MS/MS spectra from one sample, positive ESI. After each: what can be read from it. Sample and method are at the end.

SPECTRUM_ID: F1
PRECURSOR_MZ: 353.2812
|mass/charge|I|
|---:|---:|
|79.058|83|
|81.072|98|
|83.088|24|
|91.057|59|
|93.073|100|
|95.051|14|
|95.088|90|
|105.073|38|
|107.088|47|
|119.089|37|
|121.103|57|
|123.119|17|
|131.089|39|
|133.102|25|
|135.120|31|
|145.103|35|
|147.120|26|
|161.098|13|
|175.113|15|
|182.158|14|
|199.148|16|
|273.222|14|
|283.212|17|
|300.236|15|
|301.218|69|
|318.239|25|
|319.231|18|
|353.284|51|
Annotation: By mass alone: 133.102 C10H13+, 95.051 C6H7O+. tR 2.5 min.

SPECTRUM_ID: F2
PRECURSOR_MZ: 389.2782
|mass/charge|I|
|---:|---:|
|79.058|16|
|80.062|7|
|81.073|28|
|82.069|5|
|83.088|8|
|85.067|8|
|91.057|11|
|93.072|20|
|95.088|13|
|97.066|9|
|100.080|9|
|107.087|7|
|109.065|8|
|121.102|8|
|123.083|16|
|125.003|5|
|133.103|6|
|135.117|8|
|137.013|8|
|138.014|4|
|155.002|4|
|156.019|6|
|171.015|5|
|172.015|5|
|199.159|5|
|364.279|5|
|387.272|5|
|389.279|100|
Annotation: By mass alone: 121.102 C9H13+, 107.087 C8H11+, 97.066 C6H9O+. tR 2.5 min.

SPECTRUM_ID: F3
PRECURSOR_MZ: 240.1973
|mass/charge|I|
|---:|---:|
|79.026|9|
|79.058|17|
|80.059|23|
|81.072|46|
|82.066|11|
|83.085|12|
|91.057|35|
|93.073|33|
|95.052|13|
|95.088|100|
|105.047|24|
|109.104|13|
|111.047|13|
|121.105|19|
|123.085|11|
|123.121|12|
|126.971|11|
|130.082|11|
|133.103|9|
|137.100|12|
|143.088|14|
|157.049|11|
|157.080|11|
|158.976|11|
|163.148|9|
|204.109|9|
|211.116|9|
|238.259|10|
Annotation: Ion formula probably C14H26NO2+. This scan alone may not settle the call. Much of the strong signal is not assigned to this ion. tR 2.5 min.

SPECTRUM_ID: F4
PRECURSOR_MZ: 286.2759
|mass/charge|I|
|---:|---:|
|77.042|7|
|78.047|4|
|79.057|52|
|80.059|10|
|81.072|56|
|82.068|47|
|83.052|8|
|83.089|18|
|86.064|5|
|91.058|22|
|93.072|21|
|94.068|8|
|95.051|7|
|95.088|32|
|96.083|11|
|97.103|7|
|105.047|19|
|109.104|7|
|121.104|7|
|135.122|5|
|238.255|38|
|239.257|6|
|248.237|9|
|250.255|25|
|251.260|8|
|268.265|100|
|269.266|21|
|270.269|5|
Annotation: Ion formula probably C17H36NO2+. This scan alone may not settle the call. Much of the strong signal is not assigned to this ion. tR 2.6 min.

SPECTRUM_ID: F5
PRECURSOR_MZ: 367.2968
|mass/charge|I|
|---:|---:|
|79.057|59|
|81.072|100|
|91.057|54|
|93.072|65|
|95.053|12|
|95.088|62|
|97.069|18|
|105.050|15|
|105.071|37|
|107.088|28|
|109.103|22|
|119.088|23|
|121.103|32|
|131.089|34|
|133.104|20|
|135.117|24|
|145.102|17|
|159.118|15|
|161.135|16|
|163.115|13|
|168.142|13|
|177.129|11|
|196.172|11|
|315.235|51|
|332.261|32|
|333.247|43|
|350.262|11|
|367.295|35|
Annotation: Ion formula probably C26H39O+. This spectrum alone may not be enough to confirm it. Much of the strong signal is not assigned to this ion. tR 2.6 min.

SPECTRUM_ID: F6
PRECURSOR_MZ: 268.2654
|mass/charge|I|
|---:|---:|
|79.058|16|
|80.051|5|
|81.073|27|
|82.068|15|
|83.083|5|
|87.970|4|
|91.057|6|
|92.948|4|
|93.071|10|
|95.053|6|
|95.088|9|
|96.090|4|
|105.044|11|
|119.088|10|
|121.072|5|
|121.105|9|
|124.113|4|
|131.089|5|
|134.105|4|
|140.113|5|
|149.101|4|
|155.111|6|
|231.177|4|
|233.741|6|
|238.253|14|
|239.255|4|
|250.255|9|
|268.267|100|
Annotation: Losses from the precursor: H2O to 250.255, CH2O to 238.253. By mass alone: 124.113 C8H14N+. tR 2.6 min.

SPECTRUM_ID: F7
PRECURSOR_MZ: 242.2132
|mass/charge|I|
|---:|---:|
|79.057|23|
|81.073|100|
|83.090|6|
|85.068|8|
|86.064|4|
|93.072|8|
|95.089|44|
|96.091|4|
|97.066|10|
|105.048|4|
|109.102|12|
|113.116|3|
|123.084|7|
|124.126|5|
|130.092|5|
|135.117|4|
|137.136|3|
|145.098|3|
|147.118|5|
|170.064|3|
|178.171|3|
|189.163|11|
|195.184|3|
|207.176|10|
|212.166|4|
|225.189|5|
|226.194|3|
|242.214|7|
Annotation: Composition C14H28NO2+; not identified further. Much of the strong signal is not assigned to this ion. tR 2.6 min.

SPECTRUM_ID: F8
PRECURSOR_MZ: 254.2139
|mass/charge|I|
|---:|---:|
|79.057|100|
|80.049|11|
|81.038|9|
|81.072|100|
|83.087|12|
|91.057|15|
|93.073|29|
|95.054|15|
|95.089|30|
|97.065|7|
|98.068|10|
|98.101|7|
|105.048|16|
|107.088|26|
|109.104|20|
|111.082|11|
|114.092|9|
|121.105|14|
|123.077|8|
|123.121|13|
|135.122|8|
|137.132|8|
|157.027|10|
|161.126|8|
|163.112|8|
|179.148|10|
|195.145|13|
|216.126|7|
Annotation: Ion formula probably C15H28NO2+. This scan alone may not settle the call. Much of the strong signal is not assigned to this ion. tR 2.6 min.

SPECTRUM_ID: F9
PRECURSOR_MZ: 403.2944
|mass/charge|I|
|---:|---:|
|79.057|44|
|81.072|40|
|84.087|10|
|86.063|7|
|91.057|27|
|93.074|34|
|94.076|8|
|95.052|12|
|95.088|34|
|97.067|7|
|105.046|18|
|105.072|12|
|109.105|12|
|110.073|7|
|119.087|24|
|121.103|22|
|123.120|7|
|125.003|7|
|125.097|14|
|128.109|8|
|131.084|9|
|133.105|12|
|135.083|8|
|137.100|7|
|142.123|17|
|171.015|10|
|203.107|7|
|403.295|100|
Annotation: Ion formula probably C22H40N2NaO3+. This ion alone may not settle the call. tR 2.6 min.

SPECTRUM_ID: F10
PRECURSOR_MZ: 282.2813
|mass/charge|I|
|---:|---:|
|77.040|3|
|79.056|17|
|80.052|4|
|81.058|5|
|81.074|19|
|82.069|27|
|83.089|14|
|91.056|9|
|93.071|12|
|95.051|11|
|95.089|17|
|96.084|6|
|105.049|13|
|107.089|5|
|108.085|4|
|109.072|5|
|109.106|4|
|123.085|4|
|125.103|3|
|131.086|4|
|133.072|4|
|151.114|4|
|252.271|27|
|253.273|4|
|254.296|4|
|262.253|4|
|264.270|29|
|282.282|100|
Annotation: Composition C18H36NO+; not identified further. tR 2.6 min.

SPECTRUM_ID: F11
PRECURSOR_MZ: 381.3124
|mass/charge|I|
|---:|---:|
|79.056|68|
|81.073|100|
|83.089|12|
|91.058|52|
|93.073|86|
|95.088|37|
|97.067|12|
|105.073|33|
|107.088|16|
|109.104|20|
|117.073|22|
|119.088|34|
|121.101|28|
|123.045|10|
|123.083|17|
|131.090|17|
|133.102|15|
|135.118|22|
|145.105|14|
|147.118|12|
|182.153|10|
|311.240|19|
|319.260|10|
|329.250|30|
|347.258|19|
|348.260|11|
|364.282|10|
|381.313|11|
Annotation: Ion formula probably C22H41N2O3+. This scan alone may not settle the call. Much of the strong signal is not assigned to this ion. tR 2.6 min.

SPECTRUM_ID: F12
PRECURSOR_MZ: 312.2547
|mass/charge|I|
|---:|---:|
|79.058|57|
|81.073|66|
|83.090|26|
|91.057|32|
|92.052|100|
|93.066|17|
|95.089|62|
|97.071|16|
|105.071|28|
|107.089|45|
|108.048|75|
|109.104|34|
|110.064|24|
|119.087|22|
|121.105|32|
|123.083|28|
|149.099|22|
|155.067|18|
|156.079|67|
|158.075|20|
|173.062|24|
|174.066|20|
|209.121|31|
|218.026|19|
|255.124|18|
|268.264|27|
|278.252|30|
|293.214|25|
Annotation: Composition C18H34NO3+; not identified further. This scan alone may not settle the call. Much of the strong signal is not assigned to this ion. tR 2.6 min.

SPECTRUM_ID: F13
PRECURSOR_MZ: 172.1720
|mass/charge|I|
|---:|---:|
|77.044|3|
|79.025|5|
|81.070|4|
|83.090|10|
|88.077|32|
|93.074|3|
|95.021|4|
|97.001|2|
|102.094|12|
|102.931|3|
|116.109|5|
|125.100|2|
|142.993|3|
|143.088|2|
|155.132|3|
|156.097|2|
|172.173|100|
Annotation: Losses from the precursor: C4H8 to 116.109. By mass alone: 88.077 C4H10NO+. tR 2.6 min.

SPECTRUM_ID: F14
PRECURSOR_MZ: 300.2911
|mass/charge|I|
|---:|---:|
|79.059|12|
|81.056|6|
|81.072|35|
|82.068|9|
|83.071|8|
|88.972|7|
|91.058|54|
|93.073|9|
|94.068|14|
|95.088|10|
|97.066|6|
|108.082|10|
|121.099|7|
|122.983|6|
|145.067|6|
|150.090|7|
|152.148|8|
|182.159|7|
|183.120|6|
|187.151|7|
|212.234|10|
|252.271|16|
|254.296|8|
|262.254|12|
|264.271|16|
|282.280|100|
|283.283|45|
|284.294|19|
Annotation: Composition C18H38NO2+; not identified further. tR 2.7 min.

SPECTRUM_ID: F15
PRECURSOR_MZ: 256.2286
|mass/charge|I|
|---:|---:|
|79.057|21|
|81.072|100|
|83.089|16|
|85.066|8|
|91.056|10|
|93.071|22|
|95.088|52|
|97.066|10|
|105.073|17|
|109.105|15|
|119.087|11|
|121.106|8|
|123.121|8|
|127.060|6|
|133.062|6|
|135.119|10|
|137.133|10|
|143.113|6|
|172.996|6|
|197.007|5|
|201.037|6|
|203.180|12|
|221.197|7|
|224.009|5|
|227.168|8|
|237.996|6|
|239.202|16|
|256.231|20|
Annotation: Composition C15H30NO2+; not identified further. Much of the strong signal is not assigned to this ion. tR 2.7 min.

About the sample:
Organism or sample type: Mus musculus
Acquired on: maXis
Material: ear tissue
Data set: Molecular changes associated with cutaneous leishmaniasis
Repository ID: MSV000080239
